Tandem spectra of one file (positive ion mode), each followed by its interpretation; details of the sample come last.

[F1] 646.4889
# >50%
83.086 [C6H11+], 97.101 [C7H13+], 111.080 [C7H11O+], 125.096, 175.097 [C8H15O4+], 189.112 [C9H17O4+], 213.112 [C11H17O4+], 227.128 [C12H19O4+], 313.273 [C19H37O3+], 355.212 [C19H31O6+], 373.223 [C19H33O7+]
# 15-50%
81.070 [C6H9+], 95.086 [C7H11+], 129.091 [C7H13O2+], 245.138 [C12H21O5+], 469.353 [C27H49O6+], 483.369 [C28H51O6+], 611.452 [C35H63O8+ (H2O + NH3 lost)]
Ion formula probably C35H68NO9+. Observed at 5.9 min.

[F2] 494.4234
# >50%
81.070 [C6H9+], 95.086 [C7H11+], 109.101 [C8H13+]
# 15-50%
69.070 [C5H9+], 83.086 [C6H11+], 89.060, 93.070 [C7H9+], 107.086 [C8H11+], 121.101, 123.117 [C9H15+], 127.112 [C8H15O+], 133.101, 135.117 [C10H15+], 137.133 [C10H17+], 147.117 [C11H15+], 149.133 [C11H17+], 165.128 [C11H17O+], 453.335
Ion formula probably C30H56NO4+. Estimated probability 0.64. Observed at 5.9 min.
Structure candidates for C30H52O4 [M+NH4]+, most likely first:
- CC(C)=CCCC(C)=CCCC(C)=CCCC(O)C1(C)CCC(C2(C)CCC(C(C)(C)O)O2)O1 0.08
- CC(C)=CCCC(C)=CCCC(C)(O)C1CCC(C2(C)CCC(C(C)(O)CCC=C(C)C)O2)O1 0.07
- not listed 0.85

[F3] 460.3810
# >50%
81.070 [C6H9+], 95.086 [C7H11+], 109.101 [C8H13+], 121.101, 425.342 [C29H45O2+ (H2O + NH3 lost)]
# 15-50%
69.070 [C5H9+], 83.086 [C6H11+], 93.070 [C7H9+], 107.085 [C8H11+], 119.086 [C9H11+], 123.117 [C9H15+], 133.101, 135.117 [C10H15+], 147.117 [C11H15+], 149.133 [C11H17+], 175.148 [C13H19+], 203.180 [C15H23+], 217.195 [C16H25+]
Ion formula probably C29H50NO3+. Estimated probability 0.77. Observed at 5.9 min.

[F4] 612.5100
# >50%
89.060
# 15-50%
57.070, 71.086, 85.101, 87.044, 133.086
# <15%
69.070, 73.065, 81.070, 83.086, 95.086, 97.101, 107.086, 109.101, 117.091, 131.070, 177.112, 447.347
Low-mass fragments fit 131.070 C6H11O3+, 117.091 C6H13O2+, 109.101 C8H13+, 107.086 C8H11+, 97.101 C7H13+, 95.086 C7H11+, 89.060 C4H9O2+, 87.044 C4H7O2+, 85.101 C6H13+, 83.086 C6H11+, 81.070 C6H9+, 73.065 C4H9O+, 71.086 C5H11+, 69.070 C5H9+, 57.070 C4H9+. Often a marker: 89.060 (polyethylene glycol unit); isomers are possible. Formula: undetermined. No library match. Observed at 5.9 min.

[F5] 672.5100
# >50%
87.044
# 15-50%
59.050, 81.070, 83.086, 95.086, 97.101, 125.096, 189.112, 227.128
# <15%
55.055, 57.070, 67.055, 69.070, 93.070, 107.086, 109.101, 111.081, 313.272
Low-mass fragments fit 111.081 C7H11O+, 109.101 C8H13+, 107.086 C8H11+, 97.101 C7H13+, 95.086 C7H11+, 93.070 C7H9+, 87.044 C4H7O2+, 83.086 C6H11+, 81.070 C6H9+, 69.070 C5H9+, 67.055 C5H7+, 59.050 C3H7O+, 57.070 C4H9+, 55.055 C4H7+. Formula: undetermined. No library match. Observed at 5.9 min.

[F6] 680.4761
# >50%
439.203 [C26H32O4P+], 495.266 [C30H40O4P+]
# 15-50%
57.070 [C4H9+ from *C(C)(C)C], 383.142 [C22H24O4P+], 551.329 [C34H48O4P+], 607.392 [C38H56O4P+ (C4H11N lost)], 663.457 [C42H64O4P+ (NH3 lost)]
# <15%
59.050 [C3H7O+], 81.070 [C6H9+], 83.086 [C6H11+], 87.044, 93.070 [C7H9+], 95.086 [C7H11+], 99.044, 183.102, 327.078 [C18H16O4P+], 438.345, 496.268
Likely Tris(2,4-di-tert-butylphenyl)phosphate, CC(C)(C)c1ccc(OP(=O)(Oc2ccc(C(C)(C)C)cc2C(C)(C)C)Oc2ccc(C(C)(C)C)cc2C(C)(C)C)c(C(C)(C)C)c1 (C42H63O4P, [M+NH4]+). Estimated probability 0.80. Observed at 5.9 min.
Structure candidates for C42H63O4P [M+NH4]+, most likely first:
- Tris(2,4-di-tert-butylphenyl)phosphate, CC(C)(C)c1ccc(OP(=O)(Oc2ccc(C(C)(C)C)cc2C(C)(C)C)Oc2ccc(C(C)(C)C)cc2C(C)(C)C)c(C(C)(C)C)c1 0.80
- not listed 0.20

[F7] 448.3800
# >50%
275.273 [C20H35+], 413.341 [C28H45O2+ (H2O + NH3 lost)]
# 15-50%
57.070 [C4H9+], 69.070 [C5H9+], 71.086 [C5H11+], 81.070 [C6H9+], 83.086 [C6H11+], 85.101 [C6H13+], 93.070 [C7H9+], 95.086 [C7H11+], 97.101 [C7H13+], 107.086 [C8H11+], 109.101 [C8H13+], 121.101, 135.117 [C10H15+], 163.148 [C12H19+], 385.347 [C27H45O+ (CH5NO2 lost)]
# <15%
292.272
Ion formula probably C28H50NO3+. Estimated probability 0.77. Observed at 5.9 min.

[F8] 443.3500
# >50%
425.341 [C29H45O2+ (H2O lost)]
# 15-50%
69.070 [C5H9+], 81.070 [C6H9+], 95.086 [C7H11+], 97.065 [C6H9O+], 109.101 [C8H13+], 123.117 [C9H15+], 125.060 [C7H9O2+], 143.070 [C7H11O3+], 383.332 [C27H43O+ (C2H4O2 lost)], 424.326
# <15%
57.070 [C4H9+], 107.086 [C8H11+], 121.101, 147.117 [C11H15+], 339.268 [C24H35O+], 340.277 [C24H36O+•], 443.348 [C29H47O3+ (precursor)]
Ion formula probably C29H47O3+. This scan alone may not settle the call. Estimated probability 0.75. Observed at 5.9 min.

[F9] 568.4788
# >50%
85.076, 89.060, 133.086
# 15-50%
57.034 [C3H5O+], 57.070 [C4H9+], 59.050 [C3H7O+], 71.086 [C5H11+], 81.070 [C6H9+], 85.101 [C6H13+], 87.044 [C4H7O2+], 93.070 [C7H9+], 95.086 [C7H11+], 99.044 [C5H7O2+], 109.101 [C8H13+], 133.101, 137.096 [C9H13O+], 155.107 [C9H15O2+], 183.102 [C10H15O3+]
Ion formula probably C30H66NO8+. Estimated probability 0.83. Observed at 6.0 min.

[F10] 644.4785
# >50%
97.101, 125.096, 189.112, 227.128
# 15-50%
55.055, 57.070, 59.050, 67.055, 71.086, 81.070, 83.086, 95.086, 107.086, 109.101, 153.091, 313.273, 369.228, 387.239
Low-mass fragments fit 109.101 C8H13+, 107.086 C8H11+, 97.101 C7H13+, 95.086 C7H11+, 83.086 C6H11+, 81.070 C6H9+, 71.086 C5H11+, 67.055 C5H7+, 59.050 C3H7O+, 57.070 C4H9+, 55.055 C4H7+. Formula: undetermined. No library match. Observed at 6.0 min.

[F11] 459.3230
# >50%
459.323 [C30H44NaO2+ (precursor)]
# <15%
69.070 [C5H9+], 81.070 [C6H9+], 93.070 [C7H9+], 95.086 [C7H11+], 107.086 [C8H11+], 109.101 [C8H13+], 119.086 [C9H11+], 121.101, 123.117 [C9H15+], 133.101, 135.117 [C10H15+], 137.133 [C10H17+], 147.117 [C11H15+], 149.132 [C11H17+], 203.180 [C15H23+], 440.360, 441.375
Ion formula probably C30H44NaO2+. This ion alone may not settle the call. Estimated probability 0.79. Observed at 6.0 min.

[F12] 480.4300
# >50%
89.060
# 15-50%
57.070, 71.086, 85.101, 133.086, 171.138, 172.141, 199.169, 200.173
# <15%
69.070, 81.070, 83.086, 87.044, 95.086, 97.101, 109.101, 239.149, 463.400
Low-mass fragments fit 109.101 C8H13+, 97.101 C7H13+, 95.086 C7H11+, 89.060 C4H9O2+, 87.044 C4H7O2+, 85.101 C6H13+, 83.086 C6H11+, 81.070 C6H9+, 71.086 C5H11+, 69.070 C5H9+, 57.070 C4H9+. Often a marker: 89.060 (polyethylene glycol unit); isomers are possible. Formula: undetermined. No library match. Observed at 6.0 min.

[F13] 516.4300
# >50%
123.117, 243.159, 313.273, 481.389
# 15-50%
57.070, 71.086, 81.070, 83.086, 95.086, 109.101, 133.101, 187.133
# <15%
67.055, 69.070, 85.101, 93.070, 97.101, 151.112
Low-mass fragments fit 123.117 C9H15+, 109.101 C8H13+, 97.101 C7H13+, 95.086 C7H11+, 93.070 C7H9+, 85.101 C6H13+, 83.086 C6H11+, 81.070 C6H9+, 71.086 C5H11+, 69.070 C5H9+, 67.055 C5H7+, 57.070 C4H9+. Formula: undetermined. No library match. Observed at 6.0 min.

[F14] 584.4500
# >50%
99.044 [C5H7O2+], 183.102 [C10H15O3+], 293.174 [C17H25O4+]
# 15-50%
81.070 [C6H9+], 93.070 [C7H9+], 95.086 [C7H11+], 101.060 [C5H9O2+], 109.101 [C8H13+], 111.081 [C7H11O+], 119.086 [C9H11+], 121.101, 133.101, 149.096 [C10H13O+], 151.112 [C10H15O+], 165.091 [C10H13O2+], 167.107 [C10H15O2+], 195.102 [C11H15O3+], 275.164 [C17H23O3+]
Ion formula probably C33H62NO7+. Estimated probability 0.56. Observed at 6.0 min.

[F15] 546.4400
# >50%
227.128 [C12H19O4+], 245.138 [C12H21O5+], 341.305 [C21H41O3+], 511.399 [C30H55O6+ (H2O + NH3 lost)]
# 15-50%
57.070 [C4H9+], 71.086 [C5H11+], 81.070 [C6H9+], 83.086 [C6H11+], 95.086 [C7H11+], 97.101 [C7H13+], 125.096, 189.112 [C9H17O4+]
# <15%
55.055 [C4H7+], 67.055 [C5H7+], 69.070 [C5H9+], 85.101 [C6H13+], 107.086 [C8H11+], 109.101 [C8H13+]
C30H60NO7+; most likely C30H56O7 as [M+NH4]+. No structure assigned. Estimated probability 0.99. Observed at 6.0 min.

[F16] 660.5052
# >50%
97.101 [C7H13+], 125.096, 189.112 [C9H17O4+], 227.128 [C12H19O4+], 369.227
# 15-50%
57.070 [C4H9+], 71.086 [C5H11+], 81.070 [C6H9+], 83.086 [C6H11+], 95.086 [C7H11+], 107.086 [C8H11+], 171.102 [C9H15O3+], 245.138 [C12H21O5+], 313.273 [C19H37O3+], 387.238 [C20H35O7+], 455.373 [C27H51O5+], 483.368 [C28H51O6+], 625.468 [C36H65O8+ (H2O + NH3 lost)]
Ion formula probably C36H70NO9+. Observed at 6.0 min.

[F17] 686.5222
# >50%
59.050 [C3H7O+], 81.070 [C6H9+], 83.086 [C6H11+], 95.086 [C7H11+], 97.101 [C7H13+], 125.096, 189.112 [C9H17O4+], 227.128 [C12H19O4+], 299.257 [C18H35O3+]
# 15-50%
57.070 [C4H9+], 67.055 [C5H7+], 69.070 [C5H9+], 71.086 [C5H11+], 107.086 [C8H11+], 109.101 [C8H13+], 135.117 [C10H15+], 339.290 [C21H39O3+], 369.228 [C20H33O6+]
Ion formula probably C38H72NO9+. Observed at 6.0 min.

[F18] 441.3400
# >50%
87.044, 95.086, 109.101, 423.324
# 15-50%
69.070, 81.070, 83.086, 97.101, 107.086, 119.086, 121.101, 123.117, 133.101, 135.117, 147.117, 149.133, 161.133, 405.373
Low-mass fragments fit 161.133 C12H17+, 149.133 C11H17+, 147.117 C11H15+, 135.117 C10H15+, 123.117 C9H15+, 119.086 C9H11+, 109.101 C8H13+, 107.086 C8H11+, 97.101 C7H13+, 95.086 C7H11+, 87.044 C4H7O2+, 83.086 C6H11+, 81.070 C6H9+, 69.070 C5H9+. Formula: undetermined. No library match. Observed at 6.0 min.

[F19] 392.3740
# >50%
89.060, 149.023
# 15-50%
57.070 [C4H9+], 71.086 [C5H11+], 151.097 [C6H15O4+]
# <15%
69.070 [C5H9+], 81.070 [C6H9+], 83.086 [C6H11+], 85.101 [C6H13+], 95.086 [C7H11+], 97.101 [C7H13+], 107.071 [C4H11O3+], 109.102 [C8H13+], 121.101, 133.086, 150.027, 167.034, 375.349 [C22H47O4+ (NH3 lost)]
Ion formula C22H50NO4+; adduct and structure open. Estimated probability 0.97. Observed at 6.0 min.

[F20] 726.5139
# >50%
227.128 [C12H19O4+]
# 15-50%
95.086 [C7H11+], 135.117 [C10H15+], 163.112 [C11H15O+], 453.249 [C24H37O8+]
# <15%
81.070 [C6H9+], 83.086 [C6H11+], 93.070 [C7H9+], 97.101 [C7H13+], 107.086 [C8H11+], 109.101 [C8H13+], 119.086 [C9H11+], 125.096, 145.101 [C11H13+], 181.123 [C11H17O2+], 189.112 [C9H17O4+], 483.368 [C28H51O6+], 521.382 [C31H53O6+]
C40H72NO10+; most likely C40H68O10 as [M+NH4]+. No structure assigned. Estimated probability 0.81. Observed at 6.0 min.

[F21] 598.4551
# >50%
57.070 [C4H9+], 73.029 [C3H5O2+], 81.070 [C6H9+], 89.060 [C4H9O2+], 95.086 [C7H11+], 99.044 [C5H7O2+], 109.101 [C8H13+]
# 15-50%
71.086 [C5H11+], 93.070 [C7H9+], 107.086 [C8H11+], 119.085 [C9H11+], 121.101, 133.086, 135.080 [C9H11O+], 137.133 [C10H17+], 149.096 [C10H13O+], 153.091 [C9H13O2+], 183.102 [C10H15O3+]
C30H64NO10+; most likely C30H60O10 as [M+NH4]+. No structure assigned. This scan alone may not settle the call. Estimated probability 0.75. Observed at 6.0 min.
Structure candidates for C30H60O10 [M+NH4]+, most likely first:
- CCCCCCCCCCCCCC(=O)OCCOCCOCCOCCOCCOCCOCCOCCO 0.34
- not listed 0.66

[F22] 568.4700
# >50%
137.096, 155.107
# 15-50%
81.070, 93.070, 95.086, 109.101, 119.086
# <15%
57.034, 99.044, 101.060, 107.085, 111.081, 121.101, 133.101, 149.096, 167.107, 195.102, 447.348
Low-mass fragments fit 155.107 C9H15O2+, 149.096 C10H13O+, 137.096 C9H13O+, 119.086 C9H11+, 111.081 C7H11O+, 109.101 C8H13+, 107.085 C8H11+, 101.060 C5H9O2+, 99.044 C5H7O2+, 95.086 C7H11+, 93.070 C7H9+, 81.070 C6H9+, 57.034 C3H5O+. Ranked ion formulas (unconfirmed): C37H62NO3+ (score 0.40, explains 96%). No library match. Observed at 6.0 min.

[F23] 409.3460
# >50%
255.211 [C19H27+], 409.347 [C29H45O+ (precursor)]
# 15-50%
69.070 [C5H9+], 81.070 [C6H9+], 83.086 [C6H11+], 95.086 [C7H11+], 97.101 [C7H13+], 109.101 [C8H13+], 119.086 [C9H11+], 121.101, 123.117 [C9H15+], 145.101 [C11H13+], 159.117 [C12H15+], 185.133 [C14H17+], 227.180 [C17H23+], 323.273 [C24H35+ (C5H10O lost)], 324.281 [C24H36+•], 391.358
Ion formula probably C29H45O+. Estimated probability 0.77. Observed at 6.0 min.

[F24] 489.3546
# >50%
233.115 [C12H18NaO3+]
# 15-50%
489.349
# <15%
57.070 [C4H9+], 69.070 [C5H9+], 71.086 [C5H11+], 73.029 [C3H5O2+], 81.070 [C6H9+], 83.086 [C6H11+], 93.070 [C7H9+], 95.049 [C6H7O+], 95.086 [C7H11+], 97.065 [C6H9O+], 97.101 [C7H13+], 109.101 [C8H13+], 121.101, 153.128 [C10H17O+], 234.119, 447.343 [C26H48NaO4+ (C2H2O lost)]
C28H50NaO5+; most likely C28H50O5 as [M+Na]+. No structure assigned. This scan alone may not settle the call. Estimated probability 0.81. Observed at 6.0 min.

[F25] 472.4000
# >50%
95.049 [C6H7O+]
# 15-50%
111.080 [C7H11O+], 153.091 [C9H13O2+]
# <15%
67.055, 71.086, 81.070, 83.049, 93.070 [C7H9+], 95.085, 96.052, 97.065, 109.101, 113.060 [C6H9O2+], 135.081, 154.094, 171.102, 413.380, 447.347
C27H54NO5+; most likely C27H50O5 as [M+NH4]+. No structure assigned. This scan alone may not settle the call. Estimated probability 0.72. Observed at 6.0 min.

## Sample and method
Source: Homo sapiens
Acquired on: Q Exactive
Preparation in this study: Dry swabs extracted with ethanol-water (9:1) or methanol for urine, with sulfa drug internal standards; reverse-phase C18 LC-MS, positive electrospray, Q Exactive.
Sample: method: C18 positive ESI, Q Exactive; material: anal region; extract: ethanol-water (9:1); clinical group: healthy
Data set: Amerindians UrbanizationGradient
